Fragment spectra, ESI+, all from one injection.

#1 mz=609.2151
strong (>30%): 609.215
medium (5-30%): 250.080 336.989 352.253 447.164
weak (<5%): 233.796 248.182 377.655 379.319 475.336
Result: Best ion formula, uncertain: C27H38NaO14+. This scan alone may not settle the call. It comes off at 2.3 min.

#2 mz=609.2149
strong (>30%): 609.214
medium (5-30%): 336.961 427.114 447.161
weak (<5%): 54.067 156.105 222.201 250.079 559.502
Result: Best ion formula, uncertain: C27H38NaO14+. It comes off at 2.4 min.

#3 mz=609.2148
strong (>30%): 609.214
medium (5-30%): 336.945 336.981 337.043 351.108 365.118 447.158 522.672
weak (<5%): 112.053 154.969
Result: Best ion formula, uncertain: C27H38NaO14+. This scan alone may not settle the call. It comes off at 2.4 min.

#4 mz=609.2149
strong (>30%): 609.215 [C27H38NaO14+ precursor]
medium (5-30%): 336.980 [C11H6NaO11+] 337.016 [C12H10NaO10+] 447.162 [C21H28NaO9+]
weak (<5%): 175.893 345.304 348.071 351.106 393.082 [C18H17O10+] 548.312
Result: Best ion formula, uncertain: C27H38NaO14+. It comes off at 2.5 min.

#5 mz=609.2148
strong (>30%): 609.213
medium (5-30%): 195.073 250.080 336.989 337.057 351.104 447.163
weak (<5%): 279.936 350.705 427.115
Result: Best ion formula, uncertain: C27H38NaO14+. This scan alone may not settle the call. It comes off at 2.5 min.

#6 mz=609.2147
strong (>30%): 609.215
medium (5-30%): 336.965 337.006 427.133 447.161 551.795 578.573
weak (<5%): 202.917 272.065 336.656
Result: Best ion formula, uncertain: C27H38NaO14+. It comes off at 2.5 min.

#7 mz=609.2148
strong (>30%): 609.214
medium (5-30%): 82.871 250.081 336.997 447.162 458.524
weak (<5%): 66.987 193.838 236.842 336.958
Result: Best ion formula, uncertain: C27H38NaO14+. It comes off at 2.6 min.

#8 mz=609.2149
strong (>30%): 609.214 [C27H38NaO14+ precursor]
medium (5-30%): 250.080 [C11H15NaO5+•] 336.960 337.001 [C8H10NaO13+] 447.161 [C21H28NaO9+]
weak (<5%): 231.229 233.733 260.929 365.126 427.099
Result: Best ion formula, uncertain: C27H38NaO14+. This scan alone may not settle the call. It comes off at 2.6 min.

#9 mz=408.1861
strong (>30%): 167.070 [C9H11O3+]
medium (5-30%): 193.086 [C11H13O3+] 211.096 [C11H15O4+] 229.107 [C11H17O5+]
weak (<5%): 181.086 336.953 336.989
Result: [M+NH4]+ of C17H26O10; a weak lead is COc1cc(CC(O)CO)cc(OC)c1OC1OC(CO)C(O)C(O)C1O or something close to it. It comes off at 2.6 min.
Possible structures for C17H26O10 [M+NH4]+ (probability): COc1cc(CC(O)CO)cc(OC)c1OC1OC(CO)C(O)C(O)C1O 32% | Todatriol glucoside, COc1cc(CC(O)COC2OC(CO)C(O)C(O)C2O)cc(O)c1OC 10% | COc1cc(CC(O)COC2OC(CO)C(O)C(O)C2O)cc(OC)c1O 6% | not listed 52%

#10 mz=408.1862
strong (>30%): 167.070 [C9H11O3+]
medium (5-30%): 193.086 [C11H13O3+] 211.096 [C11H15O4+] 229.107 [C11H17O5+]
weak (<5%): 85.029 181.085
Result: [M+NH4]+ of C17H26O10; a weak lead is COc1cc(CC(O)CO)cc(OC)c1OC1OC(CO)C(O)C(O)C1O or something close to it. It comes off at 2.6 min.
Possible structures for C17H26O10 [M+NH4]+ (probability): COc1cc(CC(O)CO)cc(OC)c1OC1OC(CO)C(O)C(O)C1O 33% | Todatriol glucoside, COc1cc(CC(O)COC2OC(CO)C(O)C(O)C2O)cc(O)c1OC 10% | COc1cc(CC(O)COC2OC(CO)C(O)C(O)C2O)cc(OC)c1O 6% | not listed 51%

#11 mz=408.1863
strong (>30%): 167.070 [C9H11O3+]
medium (5-30%): 193.086 [C11H13O3+] 211.096 [C11H15O4+] 229.107 [C11H17O5+]
weak (<5%): 181.085
Result: [M+NH4]+ of C17H26O10; a weak lead is COc1cc(CC(O)CO)cc(OC)c1OC1OC(CO)C(O)C(O)C1O or something close to it. It comes off at 2.6 min.
Possible structures for C17H26O10 [M+NH4]+ (probability): COc1cc(CC(O)CO)cc(OC)c1OC1OC(CO)C(O)C(O)C1O 33% | Todatriol glucoside, COc1cc(CC(O)COC2OC(CO)C(O)C(O)C2O)cc(O)c1OC 10% | COc1cc(CC(O)COC2OC(CO)C(O)C(O)C2O)cc(OC)c1O 6% | not listed 51%

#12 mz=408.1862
strong (>30%): 167.070 [C9H11O3+]
medium (5-30%): 193.086 [C11H13O3+] 211.096 [C11H15O4+] 229.107 [C11H17O5+]
weak (<5%): 181.086
Result: [M+NH4]+ of C17H26O10; a weak lead is COc1cc(CC(O)CO)cc(OC)c1OC1OC(CO)C(O)C(O)C1O or something close to it. It comes off at 2.6 min.
Possible structures for C17H26O10 [M+NH4]+ (probability): COc1cc(CC(O)CO)cc(OC)c1OC1OC(CO)C(O)C(O)C1O 33% | Todatriol glucoside, COc1cc(CC(O)COC2OC(CO)C(O)C(O)C2O)cc(O)c1OC 10% | COc1cc(CC(O)COC2OC(CO)C(O)C(O)C2O)cc(OC)c1O 6% | not listed 51%

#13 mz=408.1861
strong (>30%): 167.070 [C9H11O3+]
medium (5-30%): 193.086 [C11H13O3+] 211.096 [C11H15O4+] 229.107 [C11H17O5+] 336.971
weak (<5%): 181.086 336.932
Result: [M+NH4]+ of C17H26O10; a weak lead is COc1cc(CC(O)CO)cc(OC)c1OC1OC(CO)C(O)C(O)C1O or something close to it. It comes off at 2.6 min.
Possible structures for C17H26O10 [M+NH4]+ (probability): COc1cc(CC(O)CO)cc(OC)c1OC1OC(CO)C(O)C(O)C1O 32% | Todatriol glucoside, COc1cc(CC(O)COC2OC(CO)C(O)C(O)C2O)cc(O)c1OC 10% | COc1cc(CC(O)COC2OC(CO)C(O)C(O)C2O)cc(OC)c1O 6% | not listed 52%

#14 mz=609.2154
strong (>30%): 205.047 [C9H10NaO4+] 250.081 [C11H15NaO5+•] 336.961 337.000 [C8H10NaO13+] 337.068 447.162 [C21H28NaO9+]
medium (5-30%): 176.168 202.884
Result: Best ion formula, uncertain: C27H38NaO14+. It comes off at 3.0 min.

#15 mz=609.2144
strong (>30%): 250.080 [C11H15NaO5+•] 337.007 337.061 [C8H17O14+] 427.238 447.163 [C21H28NaO9+] 459.187 [C21H31O11+] 487.163
medium (5-30%): 110.871 317.676
Result: Best ion formula, uncertain: C27H38NaO14+. It comes off at 3.1 min.

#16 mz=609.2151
strong (>30%): 609.214 [C27H38NaO14+ precursor]
medium (5-30%): 205.047 [C9H10NaO4+] 250.081 [C11H15NaO5+•] 336.993 427.187 429.153 [C21H26NaO8+] 447.160 [C21H28NaO9+] 594.024
weak (<5%): 169.806 346.841
Result: Best ion formula, uncertain: C27H38NaO14+. It comes off at 3.1 min.

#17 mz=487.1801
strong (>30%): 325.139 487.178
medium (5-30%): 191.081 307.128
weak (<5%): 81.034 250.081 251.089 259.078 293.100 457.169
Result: Best ion formula, uncertain: C22H31O12+. Another ion of the same compound would help confirm this. It comes off at 3.2 min.

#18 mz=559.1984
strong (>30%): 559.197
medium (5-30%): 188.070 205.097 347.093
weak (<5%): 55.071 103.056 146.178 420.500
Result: Best ion formula, uncertain: C23H36NaO14+. Another ion of the same compound would help confirm this. It comes off at 3.3 min.

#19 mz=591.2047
strong (>30%): 395.127 429.151 [C21H26NaO8+]
medium (5-30%): 188.071 205.046 [C9H10NaO4+] 244.145 [C16H20O2+•] 247.722 316.910 381.113
Result: Best ion formula, uncertain: C27H36NaO13+. This scan alone may not settle the call. It comes off at 3.4 min.

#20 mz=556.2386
strong (>30%): 131.049 [C9H7O+] 137.060 [C8H9O2+] 161.059 [C10H9O2+] 163.075 [C10H11O2+] 175.075 [C11H11O2+] 179.070 [C10H11O3+] 341.138
medium (5-30%): 151.075 [C9H11O2+] 187.076 [C12H11O2+] 311.127
Result: [M+NH4]+ of C26H34O12; a weak lead is COc1cc(C(OC2OC(CO)C(O)C(O)C2O)C(CO)Oc2ccc(C=CCO)cc2OC)ccc1O or something close to it. It comes off at 3.4 min.
Possible structures for C26H34O12 [M+NH4]+ (probability): Citrusin A, COc1cc(C=CCO)ccc1OC(CO)C(O)c1ccc(OC2OC(CO)C(O)C(O)C2O)c(OC)c1 30% | COc1ccc(C(OC2OC(CO)C(O)C(O)C2O)C(CO)Oc2ccc(C=CCO)cc2OC)cc1O 13% | COc1cc(C(OC2OC(CO)C(O)C(O)C2O)C(CO)Oc2ccc(C=CCO)cc2OC)ccc1O 11% | COc1cc(C(O)C(CO)Oc2ccc(C=CCOC3OC(CO)C(O)C(O)C3O)cc2OC)ccc1O 7% | COc1cc(C(O)C(COC2OC(CO)C(O)C(O)C2O)Oc2ccc(C=CCO)cc2OC)ccc1O 7% | not listed 32%

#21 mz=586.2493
strong (>30%): 131.049 [C9H7O+] 161.059 [C10H9O2+] 163.075 [C10H11O2+] 209.081 [C11H13O4+]
medium (5-30%): 167.070 [C9H11O3+] 177.055 [C10H9O3+] 179.069 [C10H11O3+] 181.086 [C10H13O3+] 191.069 [C11H11O3+] 205.086 [C12H13O3+]
Result: [M+NH4]+ of C27H36O13; a weak lead is COc1cc(C=CCO)ccc1OC(CO)C(OC1OC(CO)C(O)C(O)C1O)c1cc(OC)c(O)c(OC)c1 or something close to it. It comes off at 3.4 min.
Possible structures for C27H36O13 [M+NH4]+ (probability): COc1cc(C=CCO)ccc1OC(CO)C(OC1OC(CO)C(O)C(O)C1O)c1cc(OC)c(O)c(OC)c1 15% | COc1cc(C=CCO)ccc1OC(CO)C(O)c1cc(OC)c(OC2OC(CO)C(O)C(O)C2O)c(OC)c1 7% | Guaiacylglycerol beta-sinapyl ether 7-O-glucoside, COc1cc(C(OC2OC(CO)C(O)C(O)C2O)C(CO)Oc2c(OC)cc(C=CCO)cc2OC)ccc1O 4% | Citrusin B, COc1cc(C(O)C(CO)Oc2c(OC)cc(C=CCO)cc2OC)ccc1OC1OC(CO)C(O)C(O)C1O 3% | not listed 71%

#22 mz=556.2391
strong (>30%): 131.049 [C9H7O+] 137.060 [C8H9O2+] 161.059 [C10H9O2+] 163.075 [C10H11O2+] 175.075 [C11H11O2+] 179.070 [C10H11O3+] 311.127
medium (5-30%): 151.075 [C9H11O2+] 187.075 [C12H11O2+] 205.085 [C12H13O3+]
Result: [M+NH4]+ of C26H34O12; a weak lead is COc1cc(C(OC2OC(CO)C(O)C(O)C2O)C(CO)Oc2ccc(C=CCO)cc2OC)ccc1O or something close to it. It comes off at 3.4 min.
Possible structures for C26H34O12 [M+NH4]+ (probability): Citrusin A, COc1cc(C=CCO)ccc1OC(CO)C(O)c1ccc(OC2OC(CO)C(O)C(O)C2O)c(OC)c1 30% | COc1ccc(C(OC2OC(CO)C(O)C(O)C2O)C(CO)Oc2ccc(C=CCO)cc2OC)cc1O 13% | COc1cc(C(OC2OC(CO)C(O)C(O)C2O)C(CO)Oc2ccc(C=CCO)cc2OC)ccc1O 11% | COc1cc(C(O)C(CO)Oc2ccc(C=CCOC3OC(CO)C(O)C(O)C3O)cc2OC)ccc1O 7% | COc1cc(C(O)C(COC2OC(CO)C(O)C(O)C2O)Oc2ccc(C=CCO)cc2OC)ccc1O 7% | not listed 32%

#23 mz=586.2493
strong (>30%): 131.049 [C9H7O+] 161.059 [C10H9O2+] 163.075 [C10H11O2+] 209.081 [C11H13O4+]
medium (5-30%): 167.070 [C9H11O3+] 177.054 [C10H9O3+] 187.075 [C12H11O2+] 205.086 [C12H13O3+] 336.839 336.872
Result: [M+NH4]+ of C27H36O13; a weak lead is COc1cc(C=CCO)ccc1OC(CO)C(OC1OC(CO)C(O)C(O)C1O)c1cc(OC)c(O)c(OC)c1 or something close to it. It comes off at 3.4 min.
Possible structures for C27H36O13 [M+NH4]+ (probability): COc1cc(C=CCO)ccc1OC(CO)C(OC1OC(CO)C(O)C(O)C1O)c1cc(OC)c(O)c(OC)c1 15% | COc1cc(C=CCO)ccc1OC(CO)C(O)c1cc(OC)c(OC2OC(CO)C(O)C(O)C2O)c(OC)c1 7% | Guaiacylglycerol beta-sinapyl ether 7-O-glucoside, COc1cc(C(OC2OC(CO)C(O)C(O)C2O)C(CO)Oc2c(OC)cc(C=CCO)cc2OC)ccc1O 4% | Citrusin B, COc1cc(C(O)C(CO)Oc2c(OC)cc(C=CCO)cc2OC)ccc1OC1OC(CO)C(O)C(O)C1O 3% | not listed 71%

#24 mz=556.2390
strong (>30%): 131.049 [C9H7O+] 137.059 [C8H9O2+] 161.059 [C10H9O2+] 163.075 [C10H11O2+] 175.075 [C11H11O2+] 179.070 [C10H11O3+] 311.127
medium (5-30%): 151.075 [C9H11O2+] 187.074 341.139
Result: [M+NH4]+ of C26H34O12; a weak lead is COc1cc(C(OC2OC(CO)C(O)C(O)C2O)C(CO)Oc2ccc(C=CCO)cc2OC)ccc1O or something close to it. It comes off at 3.4 min.
Possible structures for C26H34O12 [M+NH4]+ (probability): Citrusin A, COc1cc(C=CCO)ccc1OC(CO)C(O)c1ccc(OC2OC(CO)C(O)C(O)C2O)c(OC)c1 30% | COc1ccc(C(OC2OC(CO)C(O)C(O)C2O)C(CO)Oc2ccc(C=CCO)cc2OC)cc1O 13% | COc1cc(C(OC2OC(CO)C(O)C(O)C2O)C(CO)Oc2ccc(C=CCO)cc2OC)ccc1O 11% | COc1cc(C(O)C(CO)Oc2ccc(C=CCOC3OC(CO)C(O)C(O)C3O)cc2OC)ccc1O 7% | COc1cc(C(O)C(COC2OC(CO)C(O)C(O)C2O)Oc2ccc(C=CCO)cc2OC)ccc1O 7% | not listed 32%

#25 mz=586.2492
strong (>30%): 131.049 [C9H7O+] 161.059 [C10H9O2+] 163.075 [C10H11O2+] 167.071 [C9H11O3+] 209.080 [C11H13O4+]
medium (5-30%): 153.091 [C9H13O2+] 177.055 [C10H9O3+] 181.087 187.076 [C12H11O2+] 205.086 [C12H13O3+]
Result: [M+NH4]+ of C27H36O13; a weak lead is COc1cc(C=CCO)ccc1OC(CO)C(OC1OC(CO)C(O)C(O)C1O)c1cc(OC)c(O)c(OC)c1 or something close to it. It comes off at 3.4 min.
Possible structures for C27H36O13 [M+NH4]+ (probability): COc1cc(C=CCO)ccc1OC(CO)C(OC1OC(CO)C(O)C(O)C1O)c1cc(OC)c(O)c(OC)c1 15% | COc1cc(C=CCO)ccc1OC(CO)C(O)c1cc(OC)c(OC2OC(CO)C(O)C(O)C2O)c(OC)c1 7% | Guaiacylglycerol beta-sinapyl ether 7-O-glucoside, COc1cc(C(OC2OC(CO)C(O)C(O)C2O)C(CO)Oc2c(OC)cc(C=CCO)cc2OC)ccc1O 4% | Citrusin B, COc1cc(C(O)C(CO)Oc2c(OC)cc(C=CCO)cc2OC)ccc1OC1OC(CO)C(O)C(O)C1O 3% | not listed 71%

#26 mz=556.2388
strong (>30%): 131.049 [C9H7O+] 137.060 [C8H9O2+] 161.059 [C10H9O2+] 163.075 [C10H11O2+] 175.075 [C11H11O2+] 179.070 [C10H11O3+] 341.137
medium (5-30%): 151.075 [C9H11O2+] 187.076 [C12H11O2+] 311.127
Result: [M+NH4]+ of C26H34O12; a weak lead is COc1cc(C(OC2OC(CO)C(O)C(O)C2O)C(CO)Oc2ccc(C=CCO)cc2OC)ccc1O or something close to it. It comes off at 3.4 min.
Possible structures for C26H34O12 [M+NH4]+ (probability): Citrusin A, COc1cc(C=CCO)ccc1OC(CO)C(O)c1ccc(OC2OC(CO)C(O)C(O)C2O)c(OC)c1 30% | COc1ccc(C(OC2OC(CO)C(O)C(O)C2O)C(CO)Oc2ccc(C=CCO)cc2OC)cc1O 13% | COc1cc(C(OC2OC(CO)C(O)C(O)C2O)C(CO)Oc2ccc(C=CCO)cc2OC)ccc1O 11% | COc1cc(C(O)C(CO)Oc2ccc(C=CCOC3OC(CO)C(O)C(O)C3O)cc2OC)ccc1O 7% | COc1cc(C(O)C(COC2OC(CO)C(O)C(O)C2O)Oc2ccc(C=CCO)cc2OC)ccc1O 7% | not listed 32%

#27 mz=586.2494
strong (>30%): 131.049 [C9H7O+] 161.060 [C10H9O2+] 163.075 [C10H11O2+] 205.086 [C12H13O3+] 209.081 [C11H13O4+]
medium (5-30%): 167.070 [C9H11O3+] 177.055 [C10H9O3+] 179.070 [C10H11O3+] 181.086 [C10H13O3+] 187.075 [C12H11O2+]
Result: [M+NH4]+ of C27H36O13; a weak lead is COc1cc(C=CCO)ccc1OC(CO)C(OC1OC(CO)C(O)C(O)C1O)c1cc(OC)c(O)c(OC)c1 or something close to it. It comes off at 3.4 min.
Possible structures for C27H36O13 [M+NH4]+ (probability): COc1cc(C=CCO)ccc1OC(CO)C(OC1OC(CO)C(O)C(O)C1O)c1cc(OC)c(O)c(OC)c1 15% | COc1cc(C=CCO)ccc1OC(CO)C(O)c1cc(OC)c(OC2OC(CO)C(O)C(O)C2O)c(OC)c1 7% | Guaiacylglycerol beta-sinapyl ether 7-O-glucoside, COc1cc(C(OC2OC(CO)C(O)C(O)C2O)C(CO)Oc2c(OC)cc(C=CCO)cc2OC)ccc1O 4% | Citrusin B, COc1cc(C(O)C(CO)Oc2c(OC)cc(C=CCO)cc2OC)ccc1OC1OC(CO)C(O)C(O)C1O 3% | not listed 71%

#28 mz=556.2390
strong (>30%): 131.049 [C9H7O+] 137.060 [C8H9O2+] 161.060 [C10H9O2+] 163.075 [C10H11O2+] 175.075 [C11H11O2+] 179.070 [C10H11O3+] 311.126
medium (5-30%): 151.075 [C9H11O2+] 187.075 [C12H11O2+] 205.086 [C12H13O3+]
Result: [M+NH4]+ of C26H34O12; a weak lead is COc1cc(C(OC2OC(CO)C(O)C(O)C2O)C(CO)Oc2ccc(C=CCO)cc2OC)ccc1O or something close to it. It comes off at 3.4 min.
Possible structures for C26H34O12 [M+NH4]+ (probability): Citrusin A, COc1cc(C=CCO)ccc1OC(CO)C(O)c1ccc(OC2OC(CO)C(O)C(O)C2O)c(OC)c1 30% | COc1ccc(C(OC2OC(CO)C(O)C(O)C2O)C(CO)Oc2ccc(C=CCO)cc2OC)cc1O 13% | COc1cc(C(OC2OC(CO)C(O)C(O)C2O)C(CO)Oc2ccc(C=CCO)cc2OC)ccc1O 11% | COc1cc(C(O)C(CO)Oc2ccc(C=CCOC3OC(CO)C(O)C(O)C3O)cc2OC)ccc1O 7% | COc1cc(C(O)C(COC2OC(CO)C(O)C(O)C2O)Oc2ccc(C=CCO)cc2OC)ccc1O 7% | not listed 32%

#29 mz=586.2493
strong (>30%): 131.049 [C9H7O+] 161.059 [C10H9O2+] 163.075 [C10H11O2+] 209.080 [C11H13O4+]
medium (5-30%): 167.070 [C9H11O3+] 177.054 [C10H9O3+] 181.086 [C10H13O3+] 187.075 [C12H11O2+] 205.085 [C12H13O3+] 217.086 [C13H13O3+]
Result: [M+NH4]+ of C27H36O13; a weak lead is COc1cc(C=CCO)ccc1OC(CO)C(OC1OC(CO)C(O)C(O)C1O)c1cc(OC)c(O)c(OC)c1 or something close to it. It comes off at 3.4 min.
Possible structures for C27H36O13 [M+NH4]+ (probability): COc1cc(C=CCO)ccc1OC(CO)C(OC1OC(CO)C(O)C(O)C1O)c1cc(OC)c(O)c(OC)c1 15% | COc1cc(C=CCO)ccc1OC(CO)C(O)c1cc(OC)c(OC2OC(CO)C(O)C(O)C2O)c(OC)c1 7% | Guaiacylglycerol beta-sinapyl ether 7-O-glucoside, COc1cc(C(OC2OC(CO)C(O)C(O)C2O)C(CO)Oc2c(OC)cc(C=CCO)cc2OC)ccc1O 4% | Citrusin B, COc1cc(C(O)C(CO)Oc2c(OC)cc(C=CCO)cc2OC)ccc1OC1OC(CO)C(O)C(O)C1O 3% | not listed 71%

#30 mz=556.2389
strong (>30%): 131.049 [C9H7O+] 137.060 [C8H9O2+] 161.059 [C10H9O2+] 163.075 [C10H11O2+] 175.075 [C11H11O2+] 179.070 [C10H11O3+] 311.127
medium (5-30%): 119.049 [C8H7O+] 151.075 [C9H11O2+] 341.137
Result: [M+NH4]+ of C26H34O12; a weak lead is COc1cc(C(OC2OC(CO)C(O)C(O)C2O)C(CO)Oc2ccc(C=CCO)cc2OC)ccc1O or something close to it. It comes off at 3.4 min.
Possible structures for C26H34O12 [M+NH4]+ (probability): Citrusin A, COc1cc(C=CCO)ccc1OC(CO)C(O)c1ccc(OC2OC(CO)C(O)C(O)C2O)c(OC)c1 30% | COc1ccc(C(OC2OC(CO)C(O)C(O)C2O)C(CO)Oc2ccc(C=CCO)cc2OC)cc1O 13% | COc1cc(C(OC2OC(CO)C(O)C(O)C2O)C(CO)Oc2ccc(C=CCO)cc2OC)ccc1O 11% | COc1cc(C(O)C(CO)Oc2ccc(C=CCOC3OC(CO)C(O)C(O)C3O)cc2OC)ccc1O 7% | COc1cc(C(O)C(COC2OC(CO)C(O)C(O)C2O)Oc2ccc(C=CCO)cc2OC)ccc1O 7% | not listed 32%

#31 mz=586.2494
strong (>30%): 131.049 [C9H7O+] 161.059 [C10H9O2+] 163.075 [C10H11O2+] 209.081 [C11H13O4+]
medium (5-30%): 167.070 [C9H11O3+] 177.054 [C10H9O3+] 181.085 [C10H13O3+] 187.075 [C12H11O2+] 191.070 [C11H11O3+] 205.085 [C12H13O3+]
Result: [M+NH4]+ of C27H36O13; a weak lead is COc1cc(C=CCO)ccc1OC(CO)C(OC1OC(CO)C(O)C(O)C1O)c1cc(OC)c(O)c(OC)c1 or something close to it. It comes off at 3.5 min.
Possible structures for C27H36O13 [M+NH4]+ (probability): COc1cc(C=CCO)ccc1OC(CO)C(OC1OC(CO)C(O)C(O)C1O)c1cc(OC)c(O)c(OC)c1 15% | COc1cc(C=CCO)ccc1OC(CO)C(O)c1cc(OC)c(OC2OC(CO)C(O)C(O)C2O)c(OC)c1 7% | Guaiacylglycerol beta-sinapyl ether 7-O-glucoside, COc1cc(C(OC2OC(CO)C(O)C(O)C2O)C(CO)Oc2c(OC)cc(C=CCO)cc2OC)ccc1O 4% | Citrusin B, COc1cc(C(O)C(CO)Oc2c(OC)cc(C=CCO)cc2OC)ccc1OC1OC(CO)C(O)C(O)C1O 3% | not listed 71%

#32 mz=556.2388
strong (>30%): 131.049 [C9H7O+] 137.060 [C8H9O2+] 161.059 [C10H9O2+] 163.075 [C10H11O2+] 175.075 [C11H11O2+] 179.070 [C10H11O3+] 311.127
medium (5-30%): 151.075 [C9H11O2+] 323.127 341.138
Result: [M+NH4]+ of C26H34O12; a weak lead is COc1cc(C(OC2OC(CO)C(O)C(O)C2O)C(CO)Oc2ccc(C=CCO)cc2OC)ccc1O or something close to it. It comes off at 3.5 min.
Possible structures for C26H34O12 [M+NH4]+ (probability): Citrusin A, COc1cc(C=CCO)ccc1OC(CO)C(O)c1ccc(OC2OC(CO)C(O)C(O)C2O)c(OC)c1 30% | COc1ccc(C(OC2OC(CO)C(O)C(O)C2O)C(CO)Oc2ccc(C=CCO)cc2OC)cc1O 13% | COc1cc(C(OC2OC(CO)C(O)C(O)C2O)C(CO)Oc2ccc(C=CCO)cc2OC)ccc1O 11% | COc1cc(C(O)C(CO)Oc2ccc(C=CCOC3OC(CO)C(O)C(O)C3O)cc2OC)ccc1O 7% | COc1cc(C(O)C(COC2OC(CO)C(O)C(O)C2O)Oc2ccc(C=CCO)cc2OC)ccc1O 7% | not listed 32%

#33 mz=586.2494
strong (>30%): 131.049 [C9H7O+] 161.060 [C10H9O2+] 163.075 [C10H11O2+] 205.086 [C12H13O3+] 209.080 [C11H13O4+]
medium (5-30%): 167.070 [C9H11O3+] 177.054 [C10H9O3+] 181.086 [C10H13O3+] 187.075 [C12H11O2+] 341.137
Result: [M+NH4]+ of C27H36O13; a weak lead is COc1cc(C=CCO)ccc1OC(CO)C(OC1OC(CO)C(O)C(O)C1O)c1cc(OC)c(O)c(OC)c1 or something close to it. It comes off at 3.5 min.
Possible structures for C27H36O13 [M+NH4]+ (probability): COc1cc(C=CCO)ccc1OC(CO)C(OC1OC(CO)C(O)C(O)C1O)c1cc(OC)c(O)c(OC)c1 15% | COc1cc(C=CCO)ccc1OC(CO)C(O)c1cc(OC)c(OC2OC(CO)C(O)C(O)C2O)c(OC)c1 7% | Guaiacylglycerol beta-sinapyl ether 7-O-glucoside, COc1cc(C(OC2OC(CO)C(O)C(O)C2O)C(CO)Oc2c(OC)cc(C=CCO)cc2OC)ccc1O 4% | Citrusin B, COc1cc(C(O)C(CO)Oc2c(OC)cc(C=CCO)cc2OC)ccc1OC1OC(CO)C(O)C(O)C1O 3% | not listed 71%

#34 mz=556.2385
strong (>30%): 131.049 [C9H7O+] 137.059 [C8H9O2+] 161.059 [C10H9O2+] 163.075 [C10H11O2+] 175.075 [C11H11O2+] 179.070 [C10H11O3+] 311.127 323.127 341.137
medium (5-30%): 187.074
Result: [M+NH4]+ of C26H34O12; a weak lead is COc1cc(C(OC2OC(CO)C(O)C(O)C2O)C(CO)Oc2ccc(C=CCO)cc2OC)ccc1O or something close to it. It comes off at 3.5 min.
Possible structures for C26H34O12 [M+NH4]+ (probability): Citrusin A, COc1cc(C=CCO)ccc1OC(CO)C(O)c1ccc(OC2OC(CO)C(O)C(O)C2O)c(OC)c1 30% | COc1ccc(C(OC2OC(CO)C(O)C(O)C2O)C(CO)Oc2ccc(C=CCO)cc2OC)cc1O 13% | COc1cc(C(OC2OC(CO)C(O)C(O)C2O)C(CO)Oc2ccc(C=CCO)cc2OC)ccc1O 11% | COc1cc(C(O)C(CO)Oc2ccc(C=CCOC3OC(CO)C(O)C(O)C3O)cc2OC)ccc1O 7% | COc1cc(C(O)C(COC2OC(CO)C(O)C(O)C2O)Oc2ccc(C=CCO)cc2OC)ccc1O 7% | not listed 32%

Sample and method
Species: Pachypodium succulentum
MS platform: Orbitrap Fusion
Sample: setting: botanical garden, adult live plants; material: stem
Title: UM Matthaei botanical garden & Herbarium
